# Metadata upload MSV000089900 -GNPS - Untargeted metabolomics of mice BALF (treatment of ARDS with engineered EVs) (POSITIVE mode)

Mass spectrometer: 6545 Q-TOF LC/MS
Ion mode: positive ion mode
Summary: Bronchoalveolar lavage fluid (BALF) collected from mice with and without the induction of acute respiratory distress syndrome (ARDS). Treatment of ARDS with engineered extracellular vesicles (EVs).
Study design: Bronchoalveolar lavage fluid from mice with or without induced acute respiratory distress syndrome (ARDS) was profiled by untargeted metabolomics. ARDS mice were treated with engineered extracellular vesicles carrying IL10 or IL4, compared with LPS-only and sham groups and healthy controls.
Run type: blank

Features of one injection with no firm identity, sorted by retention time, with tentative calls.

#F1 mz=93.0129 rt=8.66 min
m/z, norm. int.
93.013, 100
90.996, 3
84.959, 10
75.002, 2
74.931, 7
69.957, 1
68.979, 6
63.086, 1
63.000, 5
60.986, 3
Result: Likely inorganic or metal-containing ion.

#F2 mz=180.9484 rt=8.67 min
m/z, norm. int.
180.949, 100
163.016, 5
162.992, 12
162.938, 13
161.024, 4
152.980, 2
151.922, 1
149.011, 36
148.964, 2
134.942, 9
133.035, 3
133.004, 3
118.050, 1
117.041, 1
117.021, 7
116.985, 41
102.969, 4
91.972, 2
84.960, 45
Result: Likely inorganic or metal-containing ion.

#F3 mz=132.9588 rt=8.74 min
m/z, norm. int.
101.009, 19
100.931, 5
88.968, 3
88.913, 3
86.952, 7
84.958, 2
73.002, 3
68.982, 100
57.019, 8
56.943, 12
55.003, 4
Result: Likely inorganic or metal-containing ion.

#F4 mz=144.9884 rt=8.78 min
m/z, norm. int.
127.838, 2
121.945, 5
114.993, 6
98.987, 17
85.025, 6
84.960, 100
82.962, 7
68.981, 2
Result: Likely inorganic or metal-containing ion.

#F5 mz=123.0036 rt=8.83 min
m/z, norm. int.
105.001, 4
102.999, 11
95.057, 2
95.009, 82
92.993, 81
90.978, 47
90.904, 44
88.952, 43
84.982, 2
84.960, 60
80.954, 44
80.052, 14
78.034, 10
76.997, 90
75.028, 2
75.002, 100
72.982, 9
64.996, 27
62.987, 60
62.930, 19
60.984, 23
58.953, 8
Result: Likely inorganic or metal-containing ion. This scan alone may not settle the call.

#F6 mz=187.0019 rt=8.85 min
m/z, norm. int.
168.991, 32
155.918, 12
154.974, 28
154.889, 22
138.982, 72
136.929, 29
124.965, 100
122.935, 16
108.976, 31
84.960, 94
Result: Likely inorganic or metal-containing ion.

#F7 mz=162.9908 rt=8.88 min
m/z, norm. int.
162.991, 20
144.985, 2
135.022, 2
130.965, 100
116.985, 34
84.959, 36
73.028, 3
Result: Likely inorganic or metal-containing ion.

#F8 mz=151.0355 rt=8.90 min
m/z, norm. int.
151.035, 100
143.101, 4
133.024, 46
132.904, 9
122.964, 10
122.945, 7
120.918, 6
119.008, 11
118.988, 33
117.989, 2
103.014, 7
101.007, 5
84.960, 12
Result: Precursor loses H2O to 133.024, CH4O to 119.008. No confident formula. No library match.

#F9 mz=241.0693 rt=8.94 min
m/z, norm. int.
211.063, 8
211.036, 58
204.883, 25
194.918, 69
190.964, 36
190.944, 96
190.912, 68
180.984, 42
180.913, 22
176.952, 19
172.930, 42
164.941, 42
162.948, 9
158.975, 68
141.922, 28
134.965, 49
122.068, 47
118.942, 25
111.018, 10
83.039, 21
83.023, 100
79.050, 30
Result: No confident formula. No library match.

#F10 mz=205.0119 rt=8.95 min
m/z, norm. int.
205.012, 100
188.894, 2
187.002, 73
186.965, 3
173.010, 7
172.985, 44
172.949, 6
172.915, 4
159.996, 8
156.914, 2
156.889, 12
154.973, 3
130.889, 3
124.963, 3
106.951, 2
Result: Precursor loses H2O to 187.002, CH4O to 172.985. Ranked ion formulas (unconfirmed): C3H10O8P+ (score 0.47, explains 47%). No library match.

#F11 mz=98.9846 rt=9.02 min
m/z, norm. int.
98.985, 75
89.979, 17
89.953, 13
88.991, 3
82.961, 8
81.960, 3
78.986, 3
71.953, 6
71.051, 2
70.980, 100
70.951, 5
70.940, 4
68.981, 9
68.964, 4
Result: Likely inorganic or metal-containing ion. This scan alone may not settle the call.

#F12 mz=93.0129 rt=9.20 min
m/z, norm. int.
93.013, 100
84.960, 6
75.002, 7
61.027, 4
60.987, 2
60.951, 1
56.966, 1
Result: Precursor loses H2O to 75.002, CH4O to 60.987. No confident formula. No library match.

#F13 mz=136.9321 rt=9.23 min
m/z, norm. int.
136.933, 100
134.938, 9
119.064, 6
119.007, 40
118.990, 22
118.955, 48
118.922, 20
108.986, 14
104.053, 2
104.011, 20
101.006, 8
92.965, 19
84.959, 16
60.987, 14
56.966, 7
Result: Likely inorganic or metal-containing ion.

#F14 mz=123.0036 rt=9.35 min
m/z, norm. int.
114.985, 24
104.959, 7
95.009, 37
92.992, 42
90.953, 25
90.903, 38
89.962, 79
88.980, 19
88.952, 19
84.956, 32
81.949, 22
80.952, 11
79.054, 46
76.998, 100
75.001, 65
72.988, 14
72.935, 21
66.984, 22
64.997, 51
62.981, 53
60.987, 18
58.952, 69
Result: Precursor loses CH2O to 92.992, CH2O2 to 76.998, CH4S to 75.001, C2H4O2 to 62.981. No confident formula. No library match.

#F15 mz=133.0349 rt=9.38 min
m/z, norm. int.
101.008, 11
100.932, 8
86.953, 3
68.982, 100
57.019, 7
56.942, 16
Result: Likely magnesium adduct ion: MgC3H9O4+.
